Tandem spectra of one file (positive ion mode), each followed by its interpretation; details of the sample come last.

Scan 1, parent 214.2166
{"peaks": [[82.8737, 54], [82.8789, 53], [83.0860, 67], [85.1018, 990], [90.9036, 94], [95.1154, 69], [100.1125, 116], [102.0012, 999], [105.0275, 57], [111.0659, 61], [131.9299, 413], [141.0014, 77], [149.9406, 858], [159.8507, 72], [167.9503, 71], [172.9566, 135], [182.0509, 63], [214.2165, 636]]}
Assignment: Tentative composition C13H28NO+. It comes off at 10.1 min.

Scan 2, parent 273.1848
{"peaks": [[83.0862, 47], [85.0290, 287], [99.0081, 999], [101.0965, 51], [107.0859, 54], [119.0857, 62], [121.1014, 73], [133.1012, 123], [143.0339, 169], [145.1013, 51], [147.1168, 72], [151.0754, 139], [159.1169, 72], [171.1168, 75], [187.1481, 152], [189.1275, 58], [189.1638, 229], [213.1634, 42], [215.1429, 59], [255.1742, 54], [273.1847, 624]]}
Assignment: The ion is C18H25O2+. It comes off at 10.1 min.

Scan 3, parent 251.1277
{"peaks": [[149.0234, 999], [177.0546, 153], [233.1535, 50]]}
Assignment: Likely formula C14H18O4 ([M+H]+, ion C14H19O4+). Confidence 0.99. It comes off at 10.1 min.
Candidates for C14H18O4 [M+H]+, with the chance of each: 2-O-butyl 1-O-ethyl benzene-1,2-dicarboxylate, CCCCOC(=O)c1ccccc1C(=O)OCC, p=30%; 1-O-ethyl 2-O-(2-methylpropyl) benzene-1,2-dicarboxylate, CCOC(=O)c1ccccc1C(=O)OCC(C)C, p=4%; not listed, p=66%
Assigned peaks: 149.0234 C8H5O3+; 177.0546 C10H9O3+

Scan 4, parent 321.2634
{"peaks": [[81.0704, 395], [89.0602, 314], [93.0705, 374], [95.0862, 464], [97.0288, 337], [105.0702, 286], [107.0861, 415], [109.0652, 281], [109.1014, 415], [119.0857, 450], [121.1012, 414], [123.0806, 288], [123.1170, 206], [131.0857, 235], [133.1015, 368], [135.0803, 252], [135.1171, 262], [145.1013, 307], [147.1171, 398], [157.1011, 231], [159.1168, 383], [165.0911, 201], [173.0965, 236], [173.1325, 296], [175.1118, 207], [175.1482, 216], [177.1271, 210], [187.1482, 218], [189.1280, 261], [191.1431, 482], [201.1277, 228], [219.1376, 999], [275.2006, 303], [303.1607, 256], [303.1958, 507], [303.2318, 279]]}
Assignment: Likely formula C17H36O5 ([M+H]+, ion C17H37O5+). This scan alone may not settle the call. Confidence 0.93. It comes off at 10.0 min.
Candidates for C17H36O5 [M+H]+, with the chance of each: 2-[2-[2-(2-nonoxyethoxy)ethoxy]ethoxy]ethanol, CCCCCCCCCOCCOCCOCCOCCO, p=24%; not listed, p=76%
Assigned peaks: 81.0704 C6H9+; 93.0705 C7H9+; 95.0862 C7H11+; 97.0288 C5H5O2+; 105.0702 C8H9+; 107.0861 C8H11+; 109.0652 C7H9O+; 109.1014 C8H13+; 119.0857 C9H11+; 121.1012 C9H13+; 123.0806 C8H11O+; 123.1170 C9H15+; 131.0857 C10H11+; 133.1015 C10H13+; 135.0803 C9H11O+; 135.1171 C10H15+; 147.1171 C11H15+; 159.1168 C12H15+; 173.1325 C13H17+; 175.1482 C13H19+

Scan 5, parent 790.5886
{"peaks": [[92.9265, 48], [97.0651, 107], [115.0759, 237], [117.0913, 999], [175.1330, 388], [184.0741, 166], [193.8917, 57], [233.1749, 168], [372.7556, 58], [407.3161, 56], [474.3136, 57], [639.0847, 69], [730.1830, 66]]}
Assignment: [M+NH4]+ of C39H80O14, probably CC(O)COC(C)COC(C)COC(C)COC(C)COC(C)COC(C)COC(C)COC(C)COC(C)COC(C)COC(C)COC(C)CO. Likely class: Organooxygen compounds. Confidence 0.73. It comes off at 10.1 min.
Candidates for C39H80O14 [M+NH4]+, with the chance of each: CC(O)COC(C)COC(C)COC(C)COC(C)COC(C)COC(C)COC(C)COC(C)COC(C)COC(C)COC(C)COC(C)CO, p=73%; not listed, p=27%
Assigned peaks: 97.0651 C6H9O+; 115.0759 C6H11O2+; 117.0913 C6H13O2+; 175.1330 C9H19O3+; 184.0741 C9H12O4+•; 233.1749 C12H25O4+; 407.3161 C25H43O4+

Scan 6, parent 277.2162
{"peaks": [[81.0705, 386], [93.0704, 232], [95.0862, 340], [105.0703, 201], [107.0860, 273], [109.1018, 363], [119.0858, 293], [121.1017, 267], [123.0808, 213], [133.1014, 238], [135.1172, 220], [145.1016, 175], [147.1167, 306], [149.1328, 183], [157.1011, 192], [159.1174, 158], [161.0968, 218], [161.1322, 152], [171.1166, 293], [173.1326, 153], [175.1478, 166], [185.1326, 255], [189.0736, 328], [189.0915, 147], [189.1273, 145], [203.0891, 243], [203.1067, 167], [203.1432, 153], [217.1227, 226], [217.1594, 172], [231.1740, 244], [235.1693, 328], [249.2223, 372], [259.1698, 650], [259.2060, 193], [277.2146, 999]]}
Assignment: The ion is C18H29O2+. Confidence 1.00. It comes off at 10.1 min.
Assigned peaks: 81.0705 C6H9+; 93.0704 C7H9+; 95.0862 C7H11+; 105.0703 C8H9+; 107.0860 C8H11+; 109.1018 C8H13+; 119.0858 C9H11+; 121.1017 C9H13+; 123.0808 C8H11O+; 133.1014 C10H13+; 135.1172 C10H15+; 147.1167 C11H15+; 149.1328 C11H17+; 159.1174 C12H15+; 161.0968 C11H13O+; 161.1322 C12H17+; 173.1326 C13H17+; 175.1478 C13H19+; 189.1273 C13H17O+; 203.1432 C14H19O+; 217.1594 C15H21O+; 235.1693 C15H23O2+; 249.2223 C17H29O+; 259.2060 C18H27O+; 277.2146 precursor

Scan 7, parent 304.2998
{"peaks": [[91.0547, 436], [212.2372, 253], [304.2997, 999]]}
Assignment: [M]+ of C21H38N: Benzododecinium, CCCCCCCCCCCC[N+](C)(C)Cc1ccccc1, or an isomer much like it. Confidence 0.97. It comes off at 10.0 min.
Candidates for C21H38N [M]+, with the chance of each: Benzododecinium, CCCCCCCCCCCC[N+](C)(C)Cc1ccccc1, p=97%; not listed, p=3%
Assigned peaks: 91.0547 C7H7+; 212.2372 C14H30N+; 304.2997 precursor

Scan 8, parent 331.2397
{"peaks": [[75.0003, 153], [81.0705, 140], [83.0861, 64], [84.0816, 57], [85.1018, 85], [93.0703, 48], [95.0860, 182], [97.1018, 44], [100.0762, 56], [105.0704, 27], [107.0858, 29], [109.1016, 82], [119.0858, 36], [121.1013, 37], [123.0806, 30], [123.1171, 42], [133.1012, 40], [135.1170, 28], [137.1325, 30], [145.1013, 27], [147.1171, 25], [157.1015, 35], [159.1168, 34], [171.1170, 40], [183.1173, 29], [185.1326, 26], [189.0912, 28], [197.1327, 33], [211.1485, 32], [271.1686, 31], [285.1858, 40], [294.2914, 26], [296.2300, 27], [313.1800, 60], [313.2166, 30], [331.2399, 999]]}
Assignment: Low-mass fragments fit 171.1170 C13H15+, 159.1168 C12H15+, 157.1015 C12H13+, 147.1171 C11H15+, 137.1325 C10H17+, 135.1170 C10H15+, 133.1012 C10H13+, 123.1171 C9H15+, 123.0806 C8H11O+, 121.1013 C9H13+, 119.0858 C9H11+, 109.1016 C8H13+, 107.0858 C8H11+, 105.0704 C8H9+, 100.0762 C5H10NO+, 97.1018 C7H13+, 95.0860 C7H11+, 93.0703 C7H9+, 85.1018 C6H13+, 83.0861 C6H11+, 81.0705 C6H9+. It comes off at 10.0 min.

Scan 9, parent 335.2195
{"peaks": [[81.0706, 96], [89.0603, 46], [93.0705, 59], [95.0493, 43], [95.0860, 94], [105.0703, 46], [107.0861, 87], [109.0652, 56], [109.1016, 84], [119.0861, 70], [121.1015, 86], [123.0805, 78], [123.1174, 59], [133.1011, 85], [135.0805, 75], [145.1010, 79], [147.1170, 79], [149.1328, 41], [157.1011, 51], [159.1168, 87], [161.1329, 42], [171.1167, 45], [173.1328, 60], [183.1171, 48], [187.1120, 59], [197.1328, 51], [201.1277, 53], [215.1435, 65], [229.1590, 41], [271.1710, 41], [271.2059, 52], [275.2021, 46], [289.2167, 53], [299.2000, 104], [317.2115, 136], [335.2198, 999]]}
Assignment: Tentative composition C18H32NaO4+. This ion alone may not settle the call. Confidence 0.75. It comes off at 10.1 min.
Assigned peaks: 81.0706 C6H9+; 93.0705 C7H9+; 95.0493 C6H7O+; 95.0860 C7H11+; 105.0703 C8H9+; 107.0861 C8H11+; 109.0652 C7H9O+; 109.1016 C8H13+; 119.0861 C9H11+; 121.1015 C9H13+; 123.0805 C8H11O+; 123.1174 C9H15+; 133.1011 C10H13+; 135.0805 C9H11O+; 147.1170 C11H15+; 149.1328 C11H17+; 157.1011 C12H13+; 159.1168 C12H15+; 161.1329 C12H17+; 171.1167 C13H15+; 173.1328 C13H17+; 183.1171 C14H15+; 197.1328 C15H17+; 215.1435 C15H19O+; 229.1590 C16H21O+; 275.2021 C18H27O2+; 335.2198 precursor

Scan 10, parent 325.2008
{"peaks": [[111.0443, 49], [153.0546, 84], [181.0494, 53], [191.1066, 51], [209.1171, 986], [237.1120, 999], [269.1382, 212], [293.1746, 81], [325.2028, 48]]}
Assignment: Likely formula C18H28O5 ([M+H]+, ion C18H29O5+). Confidence 0.84. It comes off at 10.1 min.
Assigned peaks: 111.0443 C6H7O2+; 153.0546 C8H9O3+; 181.0494 C9H9O4+; 191.1066 C12H15O2+; 209.1171 C12H17O3+; 237.1120 C13H17O4+; 269.1382 C14H21O5+; 293.1746 C17H25O4+; 325.2028 precursor

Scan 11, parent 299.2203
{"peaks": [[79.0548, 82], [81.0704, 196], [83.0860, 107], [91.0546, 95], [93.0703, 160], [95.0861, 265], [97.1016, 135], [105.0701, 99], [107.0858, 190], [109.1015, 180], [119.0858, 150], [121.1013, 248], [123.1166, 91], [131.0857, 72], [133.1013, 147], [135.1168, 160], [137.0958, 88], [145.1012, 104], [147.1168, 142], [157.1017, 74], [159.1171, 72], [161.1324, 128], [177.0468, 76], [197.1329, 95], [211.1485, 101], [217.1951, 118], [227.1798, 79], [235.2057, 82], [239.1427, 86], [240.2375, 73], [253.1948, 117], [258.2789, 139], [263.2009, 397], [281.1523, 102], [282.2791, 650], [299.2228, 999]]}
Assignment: Tentative composition C17H31O4+. Confidence 0.79. It comes off at 10.0 min.
Assigned peaks: 79.0548 C6H7+; 81.0704 C6H9+; 83.0860 C6H11+; 91.0546 C7H7+; 93.0703 C7H9+; 95.0861 C7H11+; 97.1016 C7H13+; 105.0701 C8H9+; 107.0858 C8H11+; 109.1015 C8H13+; 119.0858 C9H11+; 121.1013 C9H13+; 123.1166 C9H15+; 131.0857 C10H11+; 133.1013 C10H13+; 135.1168 C10H15+; 137.0958 C9H13O+; 147.1168 C11H15+; 157.1017 C12H13+; 159.1171 C12H15+; 161.1324 C12H17+; 197.1329 C15H17+; 211.1485 C16H19+; 217.1951 C16H25+; 227.1798 C17H23+; 235.2057 C16H27O+; 263.2009 C17H27O2+; 299.2228 precursor

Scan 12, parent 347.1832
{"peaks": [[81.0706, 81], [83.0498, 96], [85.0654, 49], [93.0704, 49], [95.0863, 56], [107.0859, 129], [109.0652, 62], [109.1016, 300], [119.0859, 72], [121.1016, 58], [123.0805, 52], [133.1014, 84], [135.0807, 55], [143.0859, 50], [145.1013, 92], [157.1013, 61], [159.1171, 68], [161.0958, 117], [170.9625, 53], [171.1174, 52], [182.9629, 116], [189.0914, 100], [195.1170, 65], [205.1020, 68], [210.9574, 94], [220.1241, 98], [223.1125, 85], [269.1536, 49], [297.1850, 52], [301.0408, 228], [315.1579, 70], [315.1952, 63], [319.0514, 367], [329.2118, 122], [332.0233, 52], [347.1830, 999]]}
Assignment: Tentative composition C18H28NaO5+. This scan alone may not settle the call. Confidence 0.73. It comes off at 10.1 min.
Assigned peaks: 81.0706 C6H9+; 83.0498 C5H7O+; 85.0654 C5H9O+; 93.0704 C7H9+; 95.0863 C7H11+; 107.0859 C8H11+; 109.0652 C7H9O+; 109.1016 C8H13+; 119.0859 C9H11+; 121.1016 C9H13+; 123.0805 C8H11O+; 133.1014 C10H13+; 135.0807 C9H11O+; 143.0859 C11H11+; 157.1013 C12H13+; 159.1171 C12H15+; 161.0958 C11H13O+; 171.1174 C13H15+; 189.0914 C12H13O2+; 195.1170 C15H15+; 205.1020 C16H13+; 223.1125 C16H15O+; 269.1536 C18H21O2+; 315.1579 C17H24NaO4+; 347.1830 precursor

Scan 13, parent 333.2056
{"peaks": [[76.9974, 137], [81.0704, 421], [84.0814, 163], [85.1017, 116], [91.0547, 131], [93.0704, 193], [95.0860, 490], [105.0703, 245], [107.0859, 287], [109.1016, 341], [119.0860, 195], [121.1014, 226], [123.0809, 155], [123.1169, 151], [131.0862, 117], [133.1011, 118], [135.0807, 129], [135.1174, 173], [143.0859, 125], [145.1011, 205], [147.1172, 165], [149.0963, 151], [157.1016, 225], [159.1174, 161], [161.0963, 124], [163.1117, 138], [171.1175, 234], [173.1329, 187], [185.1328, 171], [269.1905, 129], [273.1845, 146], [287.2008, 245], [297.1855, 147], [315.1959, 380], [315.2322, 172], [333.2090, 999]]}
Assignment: Precursor loses H2O to 315.1959, 2 H2O to 297.1855, CH2O2 to 287.2008, C2H4O2 to 273.1845. Low-mass fragments fit 173.1329 C13H17+, 171.1175 C13H15+, 163.1117 C11H15O+, 159.1174 C12H15+, 157.1016 C12H13+, 149.0963 C10H13O+, 147.1172 C11H15+, 143.0859 C11H11+, 135.1174 C10H15+, 135.0807 C9H11O+, 133.1011 C10H13+, 131.0862 C10H11+, 123.1169 C9H15+, 123.0809 C8H11O+, 121.1014 C9H13+, 119.0860 C9H11+, 109.1016 C8H13+, 107.0859 C8H11+, 105.0703 C8H9+, 95.0860 C7H11+, 93.0704 C7H9+, 91.0547 C7H7+, 85.1017 C6H13+, 84.0814 C5H10N+, 81.0704 C6H9+. Possible markers: 91.0547 (benzyl or tropylium), 84.0814 (lysine or pipecolate immonium). It comes off at 10.1 min.

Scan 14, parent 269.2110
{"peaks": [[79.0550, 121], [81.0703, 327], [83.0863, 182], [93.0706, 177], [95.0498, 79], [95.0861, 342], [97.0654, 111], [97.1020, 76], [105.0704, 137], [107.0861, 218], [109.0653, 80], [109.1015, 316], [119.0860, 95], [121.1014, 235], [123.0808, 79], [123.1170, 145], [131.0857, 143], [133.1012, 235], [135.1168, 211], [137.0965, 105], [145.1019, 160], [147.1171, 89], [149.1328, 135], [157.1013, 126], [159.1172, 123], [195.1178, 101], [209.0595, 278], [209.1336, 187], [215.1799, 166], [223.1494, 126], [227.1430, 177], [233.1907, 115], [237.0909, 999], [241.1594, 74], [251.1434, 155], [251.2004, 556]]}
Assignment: Tentative composition C16H29O3+. Confidence 0.75. It comes off at 10.0 min.
Assigned peaks: 79.0550 C6H7+; 81.0703 C6H9+; 83.0863 C6H11+; 93.0706 C7H9+; 95.0498 C6H7O+; 95.0861 C7H11+; 97.0654 C6H9O+; 97.1020 C7H13+; 105.0704 C8H9+; 107.0861 C8H11+; 109.0653 C7H9O+; 109.1015 C8H13+; 119.0860 C9H11+; 121.1014 C9H13+; 123.0808 C8H11O+; 123.1170 C9H15+; 131.0857 C10H11+; 133.1012 C10H13+; 135.1168 C10H15+; 137.0965 C9H13O+; 147.1171 C11H15+; 149.1328 C11H17+; 215.1799 C16H23+; 233.1907 C16H25O+; 251.2004 C16H27O2+

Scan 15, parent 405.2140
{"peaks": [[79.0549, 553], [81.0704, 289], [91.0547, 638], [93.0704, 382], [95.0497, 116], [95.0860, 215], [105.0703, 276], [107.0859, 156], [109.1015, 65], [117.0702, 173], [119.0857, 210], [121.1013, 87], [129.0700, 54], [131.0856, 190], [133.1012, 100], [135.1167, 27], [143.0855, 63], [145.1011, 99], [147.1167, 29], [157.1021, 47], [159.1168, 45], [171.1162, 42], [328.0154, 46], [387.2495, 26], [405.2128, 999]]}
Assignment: Low-mass fragments fit 159.1168 C12H15+, 143.0855 C11H11+, 133.1012 C10H13+, 131.0856 C10H11+, 129.0700 C10H9+, 121.1013 C9H13+, 119.0857 C9H11+, 117.0702 C9H9+, 109.1015 C8H13+, 107.0859 C8H11+, 105.0703 C8H9+, 95.0860 C7H11+, 95.0497 C6H7O+, 93.0704 C7H9+, 91.0547 C7H7+, 81.0704 C6H9+, 79.0549 C6H7+. Possible markers: 91.0547 (benzyl or tropylium). It comes off at 10.1 min.

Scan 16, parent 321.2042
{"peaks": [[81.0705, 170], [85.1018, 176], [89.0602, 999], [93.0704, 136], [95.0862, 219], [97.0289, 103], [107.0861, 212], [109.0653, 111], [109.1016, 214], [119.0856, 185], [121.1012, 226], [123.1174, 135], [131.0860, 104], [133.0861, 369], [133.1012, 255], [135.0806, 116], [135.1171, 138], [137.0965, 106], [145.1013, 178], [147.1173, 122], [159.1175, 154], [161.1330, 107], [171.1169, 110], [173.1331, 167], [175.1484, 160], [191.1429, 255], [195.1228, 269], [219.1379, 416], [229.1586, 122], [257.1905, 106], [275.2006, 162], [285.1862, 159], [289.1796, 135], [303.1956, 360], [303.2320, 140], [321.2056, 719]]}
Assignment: Precursor loses H2O to 303.1956, CH4O to 289.1796, CH2O2 to 275.2006. Low-mass fragments fit 171.1169 C13H15+, 137.0965 C9H13O+, 135.1171 C10H15+, 133.1012 C10H13+, 133.0861 C6H13O3+, 123.1174 C9H15+, 121.1012 C9H13+, 119.0856 C9H11+, 109.1016 C8H13+, 109.0653 C7H9O+, 107.0861 C8H11+, 97.0289 C5H5O2+, 95.0862 C7H11+, 93.0704 C7H9+, 89.0602 C4H9O2+, 85.1018 C6H13+, 81.0705 C6H9+. Possible markers: 133.0861 (polyethylene glycol unit), 89.0602 (polyethylene glycol unit). It comes off at 10.0 min.

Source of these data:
Source given for the study: environmental samples
Mass spectrometer: Q Exactive
Preparation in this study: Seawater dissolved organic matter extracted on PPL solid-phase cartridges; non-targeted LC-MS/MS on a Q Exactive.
Extract: PPL solid-phase extraction
Material: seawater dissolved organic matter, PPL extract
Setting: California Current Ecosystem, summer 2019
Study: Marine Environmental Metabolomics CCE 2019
